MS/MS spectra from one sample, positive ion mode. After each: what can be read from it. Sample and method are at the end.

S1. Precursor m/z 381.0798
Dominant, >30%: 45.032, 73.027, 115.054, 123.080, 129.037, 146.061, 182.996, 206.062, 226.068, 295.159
Low-mass fragments fit 115.054 C9H7+, 73.027 C3H5O2+. No confident formula. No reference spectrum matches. Observed at 1.0 min.

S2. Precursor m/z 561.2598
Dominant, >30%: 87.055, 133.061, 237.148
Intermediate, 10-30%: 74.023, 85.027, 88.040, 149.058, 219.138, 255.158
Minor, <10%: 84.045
Low-mass fragments fit 88.040 C3H6NO2+, 87.055 C3H7N2O+, 84.045 C4H6NO+, 74.023 C2H4NO2+. No confident formula. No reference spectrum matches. Observed at 1.4 min.

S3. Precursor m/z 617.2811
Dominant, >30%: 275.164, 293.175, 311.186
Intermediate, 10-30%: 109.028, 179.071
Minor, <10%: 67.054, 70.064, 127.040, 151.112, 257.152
Losses from the precursor: C12H20O10 to 293.175. Low-mass fragments fit 70.064 C4H8N+, 67.054 C5H7+. No confident formula. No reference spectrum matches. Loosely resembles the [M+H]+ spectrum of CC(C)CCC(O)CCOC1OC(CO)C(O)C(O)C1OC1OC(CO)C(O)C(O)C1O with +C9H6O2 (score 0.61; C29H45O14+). Observed at 1.4 min.

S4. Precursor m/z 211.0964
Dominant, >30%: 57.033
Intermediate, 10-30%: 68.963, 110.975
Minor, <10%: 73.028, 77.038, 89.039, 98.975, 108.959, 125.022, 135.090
Best ion formula, uncertain: C11H15O4+. Observed at 1.4 min.
Candidates for C11H14O4 [M+H]+, with the chance of each: 13% Propiosyringone, CCC(=O)c1cc(OC)c(O)c(OC)c1; 87% not listed
Assigned peaks: 57.033: C3H5O+; 73.028: C3H5O2+; 77.038: C6H5+; 89.039: C7H5+; 125.022: C6H5O3+

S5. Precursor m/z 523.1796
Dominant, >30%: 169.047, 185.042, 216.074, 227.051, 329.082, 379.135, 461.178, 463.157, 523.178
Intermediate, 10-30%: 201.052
Losses from the precursor: C2H4O2 to 463.157. No confident formula. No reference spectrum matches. Observed at 1.5 min.

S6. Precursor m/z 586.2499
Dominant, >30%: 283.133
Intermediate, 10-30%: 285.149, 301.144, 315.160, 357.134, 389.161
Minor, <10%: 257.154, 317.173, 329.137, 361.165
Likely formula C27H36O13 ([M+NH4]+, ion C27H40NO13+). Observed at 1.6 min.
Assigned peaks: 257.154: C17H21O2+; 283.133: C18H19O3+; 285.149: C18H21O3+; 301.144: C18H21O4+; 315.160: C19H23O4+; 317.173: C19H25O4+; 329.137: C19H21O5+; 361.165: C20H25O6+; 389.161: C21H25O7+

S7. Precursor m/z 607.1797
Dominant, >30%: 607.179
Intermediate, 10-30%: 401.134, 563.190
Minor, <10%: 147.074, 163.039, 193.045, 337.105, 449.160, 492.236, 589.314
Best ion formula, uncertain: C27H36KO13+. Another ion of the same compound would help confirm this. Observed at 1.6 min.
Assigned peaks: 163.039: C9H7O3+; 337.105: C15H22KO6+; 401.134: C20H26KO6+; 563.190: C26H36KO11+; 607.179: C27H36KO13+ precursor

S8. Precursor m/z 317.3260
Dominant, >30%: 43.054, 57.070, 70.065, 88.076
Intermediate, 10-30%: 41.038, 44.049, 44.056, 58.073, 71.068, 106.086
Best ion formula, uncertain: C19H42NO2+. What was isolated is the M+1 isotope of that ion. Observed at 1.8 min.

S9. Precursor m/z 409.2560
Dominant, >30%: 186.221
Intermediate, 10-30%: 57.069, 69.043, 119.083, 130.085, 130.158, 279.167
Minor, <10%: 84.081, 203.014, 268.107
Low-mass fragments fit 84.081 C5H10N+, 57.069 C4H9+. No confident formula. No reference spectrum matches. Observed at 2.0 min.

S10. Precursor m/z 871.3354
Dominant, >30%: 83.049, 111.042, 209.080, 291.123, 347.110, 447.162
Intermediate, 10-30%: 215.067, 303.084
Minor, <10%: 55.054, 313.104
Best ion formula, uncertain: C42H56NaO18+. Likely class: Benzodioxoles. Observed at 2.1 min.
Candidates for C21H28O9 [2M+Na]+, with the chance of each: 16% CC=C(C)C(=O)OC(c1cc(OC)c2c(c1)OCO2)C(C)OC(=O)C(C)(O)C(C)O (in silico); 84% not listed
Assigned peaks: 55.054: C4H7+; 83.049: C5H7O+; 111.042: C4H8NaO2+; 209.080: C11H13O4+; 215.067: C11H12NaO3+; 291.123: C16H19O5+; 313.104: C16H18NaO5+

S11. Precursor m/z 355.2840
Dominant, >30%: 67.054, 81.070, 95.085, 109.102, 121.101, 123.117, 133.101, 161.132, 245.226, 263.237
Likely formula C21H38O4 ([M+H]+, ion C21H39O4+). Observed at 2.2 min.
Assigned peaks: 67.054: C5H7+; 81.070: C6H9+; 95.085: C7H11+; 109.102: C8H13+; 121.101: C9H13+; 123.117: C9H15+; 133.101: C10H13+; 161.132: C12H17+; 245.226: C18H29+; 263.237: C18H31O+

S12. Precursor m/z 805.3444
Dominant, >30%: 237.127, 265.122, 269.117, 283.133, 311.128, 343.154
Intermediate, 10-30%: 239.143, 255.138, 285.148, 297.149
Likely formula C22H26O7 ([2M+H]+, ion C44H53O14+). Another ion of the same compound would help confirm this. Observed at 2.3 min.
Assigned peaks: 237.127: C17H17O+; 239.143: C17H19O+; 255.138: C17H19O2+; 265.122: C18H17O2+; 269.117: C17H17O3+; 283.133: C18H19O3+; 285.148: C18H21O3+; 297.149: C19H21O3+; 311.128: C19H19O4+; 343.154: C20H23O5+

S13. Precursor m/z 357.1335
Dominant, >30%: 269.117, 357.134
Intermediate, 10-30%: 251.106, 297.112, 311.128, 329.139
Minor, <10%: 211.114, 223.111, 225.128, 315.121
Likely calcium adduct ion: CaC13H30O6Cl+. Observed at 2.3 min.

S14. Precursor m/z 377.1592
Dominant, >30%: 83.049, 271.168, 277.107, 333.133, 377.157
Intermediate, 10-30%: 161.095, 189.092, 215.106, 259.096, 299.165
Likely formula C20H24O7 ([M+H]+, ion C20H25O7+). Observed at 2.4 min.
Assigned peaks: 83.049: C5H7O+; 161.095: C11H13O+; 189.092: C12H13O2+; 215.106: C14H15O2+; 259.096: C15H15O4+; 271.168: C18H23O2+; 277.107: C15H17O5+; 299.165: C19H23O3+; 333.133: C18H21O6+; 377.157: C20H25O7+ precursor

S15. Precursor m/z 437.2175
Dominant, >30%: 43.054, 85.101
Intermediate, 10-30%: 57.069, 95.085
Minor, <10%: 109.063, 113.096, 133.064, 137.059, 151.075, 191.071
Tentative formulas, best first: C23H33O8+ 0.51; C24H29N4O4+ 0.22. Top candidate: [M+H]+ of C23H32O8. If C23H33O8+: fragment formulas: 191.071 C11H11O3+, 151.075 C9H11O2+, 137.059 C8H9O2+, 133.064 C9H9O+, 113.096 C7H13O+, 95.085 C7H11+, 85.101 C6H13+, 57.069 C4H9+, 43.054 C3H7+. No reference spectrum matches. Observed at 4.1 min.

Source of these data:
Species: Thapsia garganica
Preparation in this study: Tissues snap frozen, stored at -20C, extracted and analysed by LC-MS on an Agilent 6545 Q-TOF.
Data set: Thapsia Chemical Defense
Accession: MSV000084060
